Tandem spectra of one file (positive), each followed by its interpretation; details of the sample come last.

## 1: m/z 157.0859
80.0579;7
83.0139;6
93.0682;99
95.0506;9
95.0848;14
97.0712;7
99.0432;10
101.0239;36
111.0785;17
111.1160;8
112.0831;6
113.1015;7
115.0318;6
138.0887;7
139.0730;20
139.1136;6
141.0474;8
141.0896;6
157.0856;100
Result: Composition C8H13O3+; not identified further. RT 3.2 min.

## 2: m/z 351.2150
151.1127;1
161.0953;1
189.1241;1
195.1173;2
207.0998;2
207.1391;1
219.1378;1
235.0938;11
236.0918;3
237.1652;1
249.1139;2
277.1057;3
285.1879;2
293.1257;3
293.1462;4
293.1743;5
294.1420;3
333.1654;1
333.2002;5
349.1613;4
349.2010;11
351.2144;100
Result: Tentative composition C20H31O5+. This scan alone may not settle the call. RT 3.2 min.

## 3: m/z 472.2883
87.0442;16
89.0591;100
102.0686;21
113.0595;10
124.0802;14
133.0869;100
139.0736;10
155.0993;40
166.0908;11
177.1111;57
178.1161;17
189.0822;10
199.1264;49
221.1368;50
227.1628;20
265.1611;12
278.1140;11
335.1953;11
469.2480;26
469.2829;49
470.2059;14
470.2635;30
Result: Tentative composition C24H42NO8+. This scan alone may not settle the call. RT 3.2 min.

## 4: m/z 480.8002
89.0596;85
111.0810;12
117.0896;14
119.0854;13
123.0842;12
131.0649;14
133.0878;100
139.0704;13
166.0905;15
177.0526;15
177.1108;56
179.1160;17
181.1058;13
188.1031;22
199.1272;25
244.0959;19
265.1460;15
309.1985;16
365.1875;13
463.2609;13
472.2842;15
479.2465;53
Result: Fragments with one fitting formula: 119.0854 C9H11+, 89.0596 C4H9O2+. RT 3.2 min.

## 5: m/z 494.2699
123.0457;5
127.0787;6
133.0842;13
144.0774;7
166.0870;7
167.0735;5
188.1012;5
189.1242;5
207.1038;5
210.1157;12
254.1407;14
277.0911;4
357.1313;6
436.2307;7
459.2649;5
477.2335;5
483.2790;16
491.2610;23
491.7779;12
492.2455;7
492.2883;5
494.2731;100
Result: Tentative composition C24H41NNaO8+. Another ion of the same compound would help confirm this. RT 3.3 min.

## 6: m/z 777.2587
167.0692;13 C9H11O3+
181.0489;100 C9H9O4+
182.0522;8
233.0771;15
235.1003;8
251.0923;16
263.0917;6 C14H15O5+
281.0997;7
343.1019;10 C15H19O9+
344.1139;6
351.2107;11 C27H27+
365.1854;6
407.2058;6 C22H31O7+
417.1559;28
418.1541;18 C29H22O3+•
435.1655;43 C22H27O9+
436.1691;5
447.1975;8
449.2098;6
451.2559;8
453.2072;6
453.2777;6 C32H37O2+
Result: Tentative composition C37H45O18+. This scan alone may not settle the call. RT 3.3 min.

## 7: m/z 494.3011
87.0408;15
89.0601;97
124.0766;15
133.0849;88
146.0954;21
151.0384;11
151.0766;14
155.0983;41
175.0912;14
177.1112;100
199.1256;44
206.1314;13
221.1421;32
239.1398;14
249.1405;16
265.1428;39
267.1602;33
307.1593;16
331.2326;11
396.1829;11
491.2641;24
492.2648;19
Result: Fragments with one fitting formula: 146.0954 C10H12N+, 89.0601 C4H9O2+. RT 3.3 min.

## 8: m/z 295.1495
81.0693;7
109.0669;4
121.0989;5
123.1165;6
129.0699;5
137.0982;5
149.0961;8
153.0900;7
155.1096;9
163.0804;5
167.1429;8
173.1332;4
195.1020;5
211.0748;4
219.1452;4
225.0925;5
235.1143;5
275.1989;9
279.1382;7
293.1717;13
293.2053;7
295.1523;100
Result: Fragments with one fitting formula: 129.0699 C10H9+, 123.1165 C9H15+, 81.0693 C6H9+. RT 3.3 min.

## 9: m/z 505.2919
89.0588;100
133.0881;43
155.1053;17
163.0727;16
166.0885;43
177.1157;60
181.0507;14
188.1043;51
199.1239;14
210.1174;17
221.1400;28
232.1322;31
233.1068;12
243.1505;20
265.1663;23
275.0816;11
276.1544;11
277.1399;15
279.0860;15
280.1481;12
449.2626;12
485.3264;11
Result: Fragments with one fitting formula: 89.0588 C4H9O2+. RT 3.3 min.

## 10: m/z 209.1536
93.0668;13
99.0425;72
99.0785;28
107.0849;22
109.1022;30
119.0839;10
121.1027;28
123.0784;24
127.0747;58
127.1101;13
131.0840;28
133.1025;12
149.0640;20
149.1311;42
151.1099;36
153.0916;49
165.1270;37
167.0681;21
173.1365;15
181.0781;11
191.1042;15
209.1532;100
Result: Composition C13H21O2+; not identified further. RT 3.3 min.

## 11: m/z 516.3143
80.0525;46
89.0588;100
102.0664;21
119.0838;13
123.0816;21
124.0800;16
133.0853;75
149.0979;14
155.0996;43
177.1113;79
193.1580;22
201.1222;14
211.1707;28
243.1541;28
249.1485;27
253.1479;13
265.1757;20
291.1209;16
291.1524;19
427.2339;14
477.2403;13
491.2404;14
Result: Tentative composition C26H46NO9+. This scan alone may not settle the call. RT 3.3 min.

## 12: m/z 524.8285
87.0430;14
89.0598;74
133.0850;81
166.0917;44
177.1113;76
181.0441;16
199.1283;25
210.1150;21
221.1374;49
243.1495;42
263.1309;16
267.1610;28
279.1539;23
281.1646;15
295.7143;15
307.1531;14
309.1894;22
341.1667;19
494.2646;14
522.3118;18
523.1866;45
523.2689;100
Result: Fragments with one fitting formula: 89.0598 C4H9O2+. RT 3.3 min.

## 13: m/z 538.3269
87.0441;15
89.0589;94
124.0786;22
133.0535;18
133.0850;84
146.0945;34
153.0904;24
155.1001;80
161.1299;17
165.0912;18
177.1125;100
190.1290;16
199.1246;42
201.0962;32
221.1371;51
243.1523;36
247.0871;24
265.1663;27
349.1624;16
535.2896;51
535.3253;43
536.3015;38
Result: Fragments with one fitting formula: 165.0912 C10H13O2+, 89.0589 C4H9O2+, 87.0441 C4H7O2+. RT 3.4 min.

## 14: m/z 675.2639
137.0576;11
151.0387;100 C8H7O3+
152.0423;10
169.0482;11 C8H9O4+
181.0493;46 C9H9O4+
199.0614;4
295.0843;6
313.0908;47 C14H17O8+
314.0930;7
327.1570;6 C20H23O4+
343.1019;9 C15H19O9+
Result: Tentatively COc1cc(CC(CO)C(CO)Cc2ccc(OC3OC(COC(=O)c4ccc(O)c(OC)c4)C(O)C(O)C3O)c(OC)c2)ccc1O or a related isomer (C34H42O14, [M+H]+). RT 3.4 min.
Chance of each structure for C34H42O14 [M+H]+: 0.58 COc1cc(CC(CO)C(CO)Cc2ccc(OC3OC(COC(=O)c4ccc(O)c(OC)c4)C(O)C(O)C3O)c(OC)c2)ccc1O; 0.42 something else

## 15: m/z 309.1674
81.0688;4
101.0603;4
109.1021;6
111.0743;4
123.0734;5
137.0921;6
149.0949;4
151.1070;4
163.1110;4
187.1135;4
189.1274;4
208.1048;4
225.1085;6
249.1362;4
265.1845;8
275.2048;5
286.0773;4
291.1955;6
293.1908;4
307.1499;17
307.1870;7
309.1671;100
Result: Tentative composition C15H26NaO5+. RT 3.4 min.

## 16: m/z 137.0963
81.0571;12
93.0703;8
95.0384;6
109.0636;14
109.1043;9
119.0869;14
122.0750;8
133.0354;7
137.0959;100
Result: Tentative composition C9H13O+. RT 3.4 min.

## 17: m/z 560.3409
87.0429;27 C4H7O2+
89.0597;78 C4H9O2+
102.0676;22
124.0794;22
127.1126;10
133.0848;100 C6H13O3+
143.1049;10
155.0987;32
161.1148;14
164.1092;11
168.1032;13
177.1132;61
199.1290;49
221.1368;21 C10H21O5+
243.1496;15
249.1460;11
250.1502;13
265.1670;12 C15H23NO3+•
267.1595;11 C15H23O4+
309.1424;11
349.2241;11 C20H31NO4+•
405.2660;10
Result: Tentative composition C28H50NO10+. This scan alone may not settle the call. RT 3.4 min.

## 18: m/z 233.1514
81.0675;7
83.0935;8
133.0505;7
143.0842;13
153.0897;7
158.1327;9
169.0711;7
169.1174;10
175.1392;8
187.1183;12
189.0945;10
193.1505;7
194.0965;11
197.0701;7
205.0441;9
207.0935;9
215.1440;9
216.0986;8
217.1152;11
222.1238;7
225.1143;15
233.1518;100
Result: Composition C13H22NaO2+; not identified further. Another ion of the same compound would help confirm this. RT 3.4 min.

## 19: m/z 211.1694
93.0719;9
95.0855;14 C7H11+
105.0710;9
107.0856;24 C8H11+
109.0627;11
109.1015;88 C8H13+
111.0804;8 C7H11O+
119.0871;15
123.0775;10
123.1163;19 C9H15+ (loss of C4H8O2)
133.1025;17
135.1173;73 C10H15+ (loss of C3H8O2)
136.1195;14
137.0972;24
149.1334;14
151.1147;11
151.1460;19
165.1664;8
175.1476;36 C13H19+ (loss of 2 H2O)
193.1584;100 C13H21O+ (loss of H2O)
194.1625;16
211.1697;62 C13H23O2+ precursor
Result: C13H23O2+; most likely C13H22O2 as [M+H]+. No structure assigned. This scan alone may not settle the call. RT 3.4 min.

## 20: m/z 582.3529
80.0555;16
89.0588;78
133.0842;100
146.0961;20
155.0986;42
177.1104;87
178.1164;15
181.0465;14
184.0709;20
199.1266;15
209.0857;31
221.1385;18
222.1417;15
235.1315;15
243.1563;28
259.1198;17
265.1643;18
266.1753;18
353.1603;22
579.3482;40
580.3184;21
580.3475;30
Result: Fragments with one fitting formula: 146.0961 C10H12N+, 89.0588 C4H9O2+. RT 3.4 min.

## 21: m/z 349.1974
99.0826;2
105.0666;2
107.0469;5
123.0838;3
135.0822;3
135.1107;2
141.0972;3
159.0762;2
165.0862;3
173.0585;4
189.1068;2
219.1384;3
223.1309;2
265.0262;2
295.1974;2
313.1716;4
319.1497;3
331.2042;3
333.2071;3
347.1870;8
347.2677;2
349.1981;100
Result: Fragments with one fitting formula: 159.0762 C6H11N2O3+. RT 3.4 min.

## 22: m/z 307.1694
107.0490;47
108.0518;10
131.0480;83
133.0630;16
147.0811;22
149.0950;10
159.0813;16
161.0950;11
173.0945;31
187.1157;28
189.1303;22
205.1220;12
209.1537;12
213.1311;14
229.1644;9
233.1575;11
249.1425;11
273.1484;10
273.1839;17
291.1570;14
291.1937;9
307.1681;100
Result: Tentative composition C21H23O2+. RT 3.5 min.
